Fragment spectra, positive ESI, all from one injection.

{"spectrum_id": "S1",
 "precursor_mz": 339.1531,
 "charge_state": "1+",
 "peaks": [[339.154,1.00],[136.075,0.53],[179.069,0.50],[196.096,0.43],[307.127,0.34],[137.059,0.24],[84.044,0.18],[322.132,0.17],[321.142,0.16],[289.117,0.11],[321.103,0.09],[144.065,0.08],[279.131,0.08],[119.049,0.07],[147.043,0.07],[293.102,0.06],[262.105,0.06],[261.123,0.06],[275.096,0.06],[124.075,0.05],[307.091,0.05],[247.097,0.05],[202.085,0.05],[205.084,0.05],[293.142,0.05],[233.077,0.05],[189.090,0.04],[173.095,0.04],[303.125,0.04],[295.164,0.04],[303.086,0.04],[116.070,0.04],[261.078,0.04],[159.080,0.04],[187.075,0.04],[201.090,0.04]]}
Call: Tentatively COC(=O)C(N)CCC(=O)NC(Cc1ccc(O)cc1)C(=O)OC or a related isomer (C16H22N2O6, [M+H]+). Likely class: Carboxylic acids and derivatives. Eluted at 247 s.
Peaks:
- 84.044: C4H6NO+
- 116.070: C5H10NO2+
- 119.049: C8H7O+
- 124.075: C7H10NO+
- 136.075: C8H10NO+
- 137.059: C8H9O2+
- 144.065: C6H10NO3+
- 147.043: C9H7O2+
- 159.080: C11H11O+
- 173.095: C12H13O+
- 179.069: C10H11O3+
- 187.075: C12H11O2+
- 189.090: C12H13O2+
- 196.096: C10H14NO3+
- 201.090: C13H13O2+
- 202.085: C12H12NO2+
- 205.084: C12H13O3+
- 233.077: C8H13N2O6+
- 247.097: C14H15O4+ loss of C2H8N2O2
- 261.123: C14H17N2O3+ loss of C2H6O3
- 262.105: C14H16NO4+ loss of C2H7NO2
- 279.131: C14H19N2O4+ loss of C2H4O2
- 289.117: C15H17N2O4+ loss of CH6O2
- 293.102: C15H17O6+ loss of CH6N2
- 295.164: C15H23N2O4+ loss of CO2
- 307.127: C15H19N2O5+ loss of CH4O
- 321.142: C16H21N2O5+ loss of H2O
- 339.154: C16H23N2O6+ precursor
Structure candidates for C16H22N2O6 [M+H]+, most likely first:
- COC(=O)C(N)CCC(=O)NC(Cc1ccc(O)cc1)C(=O)OC 0.24
- other 0.76

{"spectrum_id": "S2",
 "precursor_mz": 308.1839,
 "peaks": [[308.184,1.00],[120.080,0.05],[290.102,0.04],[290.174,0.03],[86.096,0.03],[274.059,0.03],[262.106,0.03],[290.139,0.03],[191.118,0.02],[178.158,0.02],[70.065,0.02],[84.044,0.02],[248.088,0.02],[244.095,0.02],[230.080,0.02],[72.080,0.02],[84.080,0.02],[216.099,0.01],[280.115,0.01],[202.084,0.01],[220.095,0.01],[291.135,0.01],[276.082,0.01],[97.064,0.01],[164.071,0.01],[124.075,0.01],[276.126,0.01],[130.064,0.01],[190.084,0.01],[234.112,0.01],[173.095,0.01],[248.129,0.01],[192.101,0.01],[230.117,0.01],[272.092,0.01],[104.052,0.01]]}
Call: Ion C17H26NO4+, likely [M+H]+ of C17H25NO4; structure open. A better scan would help confirm this. Eluted at 245 s.
Peaks:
- 70.065: C4H8N+
- 72.080: C4H10N+
- 84.044: C4H6NO+
- 84.080: C5H10N+
- 86.096: C5H12N+
- 97.064: C6H9O+
- 120.080: C8H10N+
- 124.075: C7H10NO+
- 130.064: C9H8N+
- 164.071: C9H10NO2+
- 173.095: C12H13O+
- 178.158: C12H20N+
- 192.101: C11H14NO2+
- 220.095: C12H14NO3+ loss of C5H12O
- 230.117: C14H16NO2+ loss of C3H10O2
- 234.112: C13H16NO3+ loss of C4H10O
- 248.129: C14H18NO3+ loss of C3H8O
- 290.174: C17H24NO3+ loss of H2O
- 308.184: C17H26NO4+ precursor

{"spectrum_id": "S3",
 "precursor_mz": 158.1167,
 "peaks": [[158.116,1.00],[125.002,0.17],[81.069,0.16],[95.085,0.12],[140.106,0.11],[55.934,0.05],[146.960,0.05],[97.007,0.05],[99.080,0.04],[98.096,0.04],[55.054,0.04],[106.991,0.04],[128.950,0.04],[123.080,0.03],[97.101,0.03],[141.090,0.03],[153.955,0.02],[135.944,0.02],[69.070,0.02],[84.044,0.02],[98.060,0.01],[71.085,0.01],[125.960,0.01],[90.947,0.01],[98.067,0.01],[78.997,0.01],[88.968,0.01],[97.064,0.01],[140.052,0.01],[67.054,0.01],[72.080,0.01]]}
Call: The ion is C8H16NO2+. Eluted at 249 s.
Peaks:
- 55.054: C4H7+
- 67.054: C5H7+ loss of C3H9NO2
- 69.070: C5H9+ loss of C3H7NO2
- 71.085: C5H11+ loss of C3H5NO2
- 72.080: C4H10N+ loss of C4H6O2
- 81.069: C6H9+ loss of C2H7NO2
- 84.044: C4H6NO+ loss of C4H10O
- 95.085: C7H11+ loss of CH5NO2
- 97.064: C6H9O+ loss of C2H7NO
- 97.101: C7H13+ loss of CH3NO2
- 98.060: C5H8NO+ loss of C3H8O
- 98.096: C6H12N+ loss of C2H4O2
- 99.080: C6H11O+ loss of C2H5NO
- 123.080: C8H11O+ loss of H2O + NH3
- 140.106: C8H14NO+ loss of H2O
- 141.090: C8H13O2+ loss of NH3
- 158.116: C8H16NO2+ precursor

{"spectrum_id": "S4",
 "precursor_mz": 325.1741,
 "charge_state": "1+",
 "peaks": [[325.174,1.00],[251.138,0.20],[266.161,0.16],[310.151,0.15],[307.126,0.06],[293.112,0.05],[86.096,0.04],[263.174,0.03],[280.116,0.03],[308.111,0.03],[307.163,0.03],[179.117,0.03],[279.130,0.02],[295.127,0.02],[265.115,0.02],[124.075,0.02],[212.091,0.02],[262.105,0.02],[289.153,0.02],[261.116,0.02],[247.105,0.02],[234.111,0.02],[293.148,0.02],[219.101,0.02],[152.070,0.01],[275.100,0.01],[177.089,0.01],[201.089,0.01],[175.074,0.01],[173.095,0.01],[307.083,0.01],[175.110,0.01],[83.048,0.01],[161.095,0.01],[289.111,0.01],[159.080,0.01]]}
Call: Tentative composition C16H25N2O5+. Eluted at 250 s.
Peaks:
- 83.048: C5H7O+
- 86.096: C5H12N+
- 124.075: C7H10NO+
- 152.070: C8H10NO2+
- 159.080: C11H11O+
- 161.095: C11H13O+
- 173.095: C12H13O+
- 175.074: C11H11O2+
- 175.110: C12H15O+
- 179.117: C10H15N2O+
- 201.089: C13H13O2+
- 212.091: C10H14NO4+
- 219.101: C13H15O3+
- 234.111: C13H16NO3+ loss of C3H9NO2
- 251.138: C13H19N2O3+ loss of C3H6O2
- 262.105: C14H16NO4+ loss of C2H9NO
- 263.174: C15H23N2O2+ loss of CH2O3
- 266.161: C14H22N2O3+•
- 280.116: C14H18NO5+ loss of C2H7N
- 289.153: C16H21N2O3+ loss of 2 H2O
- 293.148: C15H21N2O4+ loss of CH4O
- 295.127: C14H19N2O5+ loss of C2H6
- 307.163: C16H23N2O4+ loss of H2O
- 310.151: C15H22N2O5+•
- 325.174: C16H25N2O5+ precursor

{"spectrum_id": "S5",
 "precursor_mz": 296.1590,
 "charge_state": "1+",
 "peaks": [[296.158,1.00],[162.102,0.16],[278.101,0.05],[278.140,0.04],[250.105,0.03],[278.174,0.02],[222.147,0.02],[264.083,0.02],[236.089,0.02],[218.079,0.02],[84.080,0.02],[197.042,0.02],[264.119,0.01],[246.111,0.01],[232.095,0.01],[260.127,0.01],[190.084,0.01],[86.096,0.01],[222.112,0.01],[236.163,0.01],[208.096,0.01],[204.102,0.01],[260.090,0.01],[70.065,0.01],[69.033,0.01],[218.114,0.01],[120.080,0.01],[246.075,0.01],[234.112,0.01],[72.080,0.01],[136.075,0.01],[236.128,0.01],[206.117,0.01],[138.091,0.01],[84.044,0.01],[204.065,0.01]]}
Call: Fragments with one fitting formula: 162.102 C9H12N3+, 120.080 C8H10N+, 86.096 C5H12N+, 84.080 C5H10N+, 70.065 C4H8N+. Eluted at 251 s.

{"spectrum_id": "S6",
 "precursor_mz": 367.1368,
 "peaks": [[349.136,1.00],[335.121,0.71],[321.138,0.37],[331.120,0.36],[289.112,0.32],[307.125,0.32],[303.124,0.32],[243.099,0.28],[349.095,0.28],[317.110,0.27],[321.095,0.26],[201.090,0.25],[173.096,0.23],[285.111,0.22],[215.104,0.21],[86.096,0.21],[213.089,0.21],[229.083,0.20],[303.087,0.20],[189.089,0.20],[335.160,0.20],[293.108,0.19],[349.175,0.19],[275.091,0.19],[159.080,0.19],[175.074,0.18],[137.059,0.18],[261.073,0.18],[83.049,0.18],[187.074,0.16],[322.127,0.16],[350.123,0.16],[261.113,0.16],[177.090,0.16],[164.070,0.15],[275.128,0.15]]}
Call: Precursor loses C2H6O to 321.095, C6H12O6 to 187.074. Fragments with one fitting formula: 86.096 C5H12N+. Possible markers: 86.096 (leucine or isoleucine immonium). Eluted at 253 s.

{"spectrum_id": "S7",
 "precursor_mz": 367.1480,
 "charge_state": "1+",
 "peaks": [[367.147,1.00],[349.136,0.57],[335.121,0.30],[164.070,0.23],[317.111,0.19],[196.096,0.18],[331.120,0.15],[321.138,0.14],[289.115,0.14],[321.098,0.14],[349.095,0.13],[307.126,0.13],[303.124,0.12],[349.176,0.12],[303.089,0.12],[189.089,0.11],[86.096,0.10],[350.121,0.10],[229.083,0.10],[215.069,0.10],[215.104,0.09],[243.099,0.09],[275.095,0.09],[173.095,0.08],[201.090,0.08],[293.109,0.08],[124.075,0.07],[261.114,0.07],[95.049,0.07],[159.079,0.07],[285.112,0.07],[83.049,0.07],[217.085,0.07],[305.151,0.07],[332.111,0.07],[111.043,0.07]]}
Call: Ion C17H23N2O7+, likely [M+H]+ of C17H22N2O7; structure open. A better scan would help confirm this. Eluted at 243 s.
Peaks:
- 83.049: C5H7O+
- 86.096: C5H12N+
- 95.049: C6H7O+
- 111.043: C6H7O2+
- 124.075: C7H10NO+
- 159.079: C11H11O+
- 164.070: C9H10NO2+
- 173.095: C12H13O+
- 196.096: C10H14NO3+
- 201.090: C13H13O2+
- 215.069: C13H11O3+
- 217.085: C13H13O3+
- 289.115: C12H19NO7+•
- 305.151: C16H21N2O4+ loss of CH2O3
- 317.111: C16H17N2O5+ loss of CH6O2
- 321.098: C16H17O7+ loss of CH6N2
- 332.111: C17H18NO6+ loss of H2O + NH3
- 335.121: C16H19N2O6+ loss of CH4O
- 350.121: C17H20NO7+ loss of NH3
- 367.147: C17H23N2O7+ precursor

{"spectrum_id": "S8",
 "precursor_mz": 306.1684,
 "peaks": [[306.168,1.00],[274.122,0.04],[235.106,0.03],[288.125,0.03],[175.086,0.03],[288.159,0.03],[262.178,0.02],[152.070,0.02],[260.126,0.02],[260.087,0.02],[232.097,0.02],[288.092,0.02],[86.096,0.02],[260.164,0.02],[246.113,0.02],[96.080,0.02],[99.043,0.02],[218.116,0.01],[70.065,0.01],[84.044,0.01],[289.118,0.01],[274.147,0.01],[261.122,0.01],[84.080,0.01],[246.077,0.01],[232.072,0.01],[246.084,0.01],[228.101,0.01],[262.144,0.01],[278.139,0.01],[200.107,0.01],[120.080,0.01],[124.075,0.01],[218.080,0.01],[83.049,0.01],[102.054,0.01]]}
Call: Tentative composition C17H24NO4+. A better scan would help confirm this. Eluted at 245 s.
Peaks:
- 70.065: C4H8N+
- 83.049: C5H7O+
- 84.044: C4H6NO+
- 84.080: C5H10N+
- 86.096: C5H12N+
- 96.080: C6H10N+
- 99.043: C5H7O2+
- 102.054: C4H8NO2+
- 120.080: C8H10N+
- 124.075: C7H10NO+
- 152.070: C8H10NO2+
- 200.107: C13H14NO+
- 218.080: C12H12NO3+ loss of C5H12O
- 218.116: C13H16NO2+ loss of C4H8O2
- 228.101: C14H14NO2+ loss of C3H10O2
- 232.072: C13H12O4+•
- 232.097: C13H14NO3+ loss of C4H10O
- 246.113: C14H16NO3+ loss of C3H8O
- 260.126: C15H18NO3+ loss of C2H6O
- 260.164: C16H22NO2+ loss of CH2O2
- 262.144: C15H20NO3+ loss of C2H4O
- 262.178: C16H24NO2+ loss of CO2
- 278.139: C15H20NO4+ loss of C2H4
- 288.159: C17H22NO3+ loss of H2O
- 306.168: C17H24NO4+ precursor

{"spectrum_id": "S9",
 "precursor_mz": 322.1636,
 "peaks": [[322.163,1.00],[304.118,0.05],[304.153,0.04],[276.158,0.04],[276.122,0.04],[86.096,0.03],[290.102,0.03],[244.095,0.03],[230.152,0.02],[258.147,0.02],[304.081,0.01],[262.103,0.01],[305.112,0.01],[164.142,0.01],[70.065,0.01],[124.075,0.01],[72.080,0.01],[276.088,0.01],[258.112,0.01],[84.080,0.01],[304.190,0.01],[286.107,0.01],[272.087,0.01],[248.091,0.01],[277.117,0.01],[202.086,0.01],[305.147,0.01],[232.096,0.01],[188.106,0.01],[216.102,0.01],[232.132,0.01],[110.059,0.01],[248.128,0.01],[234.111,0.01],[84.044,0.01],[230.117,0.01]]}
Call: Ion C17H24NO5+, likely [M+H]+ of C17H23NO5; structure open. Eluted at 239 s.
Peaks:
- 70.065: C4H8N+
- 72.080: C4H10N+
- 84.044: C4H6NO+
- 84.080: C5H10N+
- 86.096: C5H12N+
- 110.059: C6H8NO+
- 124.075: C7H10NO+
- 164.142: C11H18N+
- 188.106: C12H14NO+
- 202.086: C12H12NO2+
- 216.102: C13H14NO2+
- 230.117: C14H16NO2+ loss of C3H8O3
- 230.152: C15H20NO+ loss of C2H4O4
- 232.096: C13H14NO3+ loss of C4H10O2
- 232.132: C14H18NO2+ loss of C3H6O3
- 234.111: C13H16NO3+ loss of C4H8O2
- 244.095: C14H14NO3+ loss of C3H10O2
- 248.091: C13H14NO4+ loss of C4H10O
- 248.128: C14H18NO3+ loss of C3H6O2
- 258.112: C15H16NO3+ loss of C2H8O2
- 258.147: C16H20NO2+ loss of CH2O2 + H2O
- 276.122: C15H18NO4+ loss of C2H6O
- 276.158: C16H22NO3+ loss of CH2O2
- 304.153: C17H22NO4+ loss of H2O
- 322.163: C17H24NO5+ precursor

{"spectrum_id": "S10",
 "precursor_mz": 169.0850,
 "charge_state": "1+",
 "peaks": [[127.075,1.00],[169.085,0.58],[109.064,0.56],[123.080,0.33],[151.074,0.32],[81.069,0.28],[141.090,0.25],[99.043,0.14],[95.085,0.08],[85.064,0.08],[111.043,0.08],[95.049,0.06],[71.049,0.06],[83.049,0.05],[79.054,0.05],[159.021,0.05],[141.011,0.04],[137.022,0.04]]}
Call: The ion is C9H13O3+. A better scan would help confirm this. Eluted at 242 s.
Peaks:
- 71.049: C4H7O+ loss of C5H6O2
- 79.054: C6H7+ loss of C3H6O3
- 81.069: C6H9+ loss of C3H4O3
- 83.049: C5H7O+ loss of C4H6O2
- 85.064: C5H9O+ loss of C4H4O2
- 95.049: C6H7O+ loss of C3H6O2
- 95.085: C7H11+ loss of C2H2O3
- 99.043: C5H7O2+ loss of C4H6O
- 109.064: C7H9O+ loss of C2H4O2
- 111.043: C6H7O2+ loss of C3H6O
- 123.080: C8H11O+ loss of CH2O2
- 127.075: C7H11O2+ loss of C2H2O
- 141.090: C8H13O2+ loss of CO
- 151.074: C9H11O2+ loss of H2O
- 169.085: C9H13O3+ precursor

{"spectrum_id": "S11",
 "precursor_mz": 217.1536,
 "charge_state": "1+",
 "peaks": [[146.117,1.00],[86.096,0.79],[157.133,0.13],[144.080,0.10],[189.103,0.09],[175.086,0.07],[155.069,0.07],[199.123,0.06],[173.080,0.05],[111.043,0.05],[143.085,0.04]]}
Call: Tentative composition C10H21N2O3+. The call may need more than this one scan. Eluted at 251 s.
Peaks:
- 86.096: C5H12N+
- 111.043: C6H7O2+
- 146.117: C7H16NO2+ loss of C3H5NO
- 157.133: C8H17N2O+ loss of C2H4O2

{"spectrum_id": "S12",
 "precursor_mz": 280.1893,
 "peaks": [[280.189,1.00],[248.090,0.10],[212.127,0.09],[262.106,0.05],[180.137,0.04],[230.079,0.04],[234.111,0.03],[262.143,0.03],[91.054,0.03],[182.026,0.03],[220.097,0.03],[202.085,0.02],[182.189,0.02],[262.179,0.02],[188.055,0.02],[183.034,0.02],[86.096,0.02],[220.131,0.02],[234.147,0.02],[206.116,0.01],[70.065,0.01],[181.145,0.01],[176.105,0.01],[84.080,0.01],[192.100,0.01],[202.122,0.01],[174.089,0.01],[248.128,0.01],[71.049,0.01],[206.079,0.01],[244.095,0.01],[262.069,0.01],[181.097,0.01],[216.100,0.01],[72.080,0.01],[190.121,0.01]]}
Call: Tentative composition C16H26NO3+. Eluted at 251 s.

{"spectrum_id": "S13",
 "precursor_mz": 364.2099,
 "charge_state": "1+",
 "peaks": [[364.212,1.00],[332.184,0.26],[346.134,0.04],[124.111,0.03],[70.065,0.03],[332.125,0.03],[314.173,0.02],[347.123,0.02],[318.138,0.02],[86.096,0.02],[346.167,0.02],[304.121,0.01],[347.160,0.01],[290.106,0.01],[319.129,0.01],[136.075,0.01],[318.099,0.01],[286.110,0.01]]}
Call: Tentative composition C20H30NO5+. Eluted at 244 s.
Peaks:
- 70.065: C4H8N+
- 86.096: C5H12N+
- 124.111: C8H14N+
- 136.075: C8H10NO+
- 314.173: C19H24NO3+ loss of CH6O2
- 332.184: C19H26NO4+ loss of CH4O
- 364.212: C20H30NO5+ precursor

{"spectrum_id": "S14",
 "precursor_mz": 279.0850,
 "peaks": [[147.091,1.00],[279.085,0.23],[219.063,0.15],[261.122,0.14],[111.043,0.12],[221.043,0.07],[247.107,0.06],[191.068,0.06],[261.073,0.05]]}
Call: Precursor loses C2H4O2 to 219.063. Fragments with one fitting formula: 147.091 C9H11N2+. Formula candidates: C9H16ClN4O4+ (score 0.09, explains 62%). Eluted at 238 s.

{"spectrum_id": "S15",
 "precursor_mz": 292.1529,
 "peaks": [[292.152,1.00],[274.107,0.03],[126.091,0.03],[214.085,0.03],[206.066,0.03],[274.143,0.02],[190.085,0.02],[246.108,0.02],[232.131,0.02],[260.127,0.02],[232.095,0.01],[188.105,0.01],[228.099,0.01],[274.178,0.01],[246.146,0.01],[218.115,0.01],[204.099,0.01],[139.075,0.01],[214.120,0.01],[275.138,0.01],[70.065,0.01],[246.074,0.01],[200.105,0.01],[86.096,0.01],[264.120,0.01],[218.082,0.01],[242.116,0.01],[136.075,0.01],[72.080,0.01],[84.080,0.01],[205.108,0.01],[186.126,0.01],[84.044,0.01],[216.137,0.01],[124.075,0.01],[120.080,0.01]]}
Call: Tentative composition C16H22NO4+. Eluted at 250 s.
Peaks:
- 70.065: C4H8N+
- 72.080: C4H10N+
- 84.044: C4H6NO+
- 84.080: C5H10N+
- 86.096: C5H12N+
- 120.080: C8H10N+
- 124.075: C7H10NO+
- 126.091: C7H12NO+
- 136.075: C8H10NO+
- 139.075: C8H11O2+
- 186.126: C13H16N+
- 190.085: C11H12NO2+
- 200.105: C13H14NO+ loss of C3H8O3
- 214.085: C13H12NO2+ loss of C3H10O2
- 216.137: C14H18NO+ loss of C2H4O3
- 232.131: C14H18NO2+ loss of C2H4O2
- 242.116: C15H16NO2+ loss of CH6O2
- 260.127: C15H18NO3+ loss of CH4O
- 274.143: C16H20NO3+ loss of H2O
- 292.152: C16H22NO4+ precursor

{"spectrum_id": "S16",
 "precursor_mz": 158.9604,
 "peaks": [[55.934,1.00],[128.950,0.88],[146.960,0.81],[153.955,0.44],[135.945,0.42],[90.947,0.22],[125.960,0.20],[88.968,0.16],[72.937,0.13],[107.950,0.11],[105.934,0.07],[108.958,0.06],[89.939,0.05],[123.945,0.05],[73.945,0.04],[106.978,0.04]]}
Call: Reads as inorganic or metal-containing ion. Eluted at 246 s.

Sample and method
Source given for the study: environmental samples
Material: algae extract 5% in marine DOM
Method: laboratory 16
Extract: PPL solid-phase extraction
Data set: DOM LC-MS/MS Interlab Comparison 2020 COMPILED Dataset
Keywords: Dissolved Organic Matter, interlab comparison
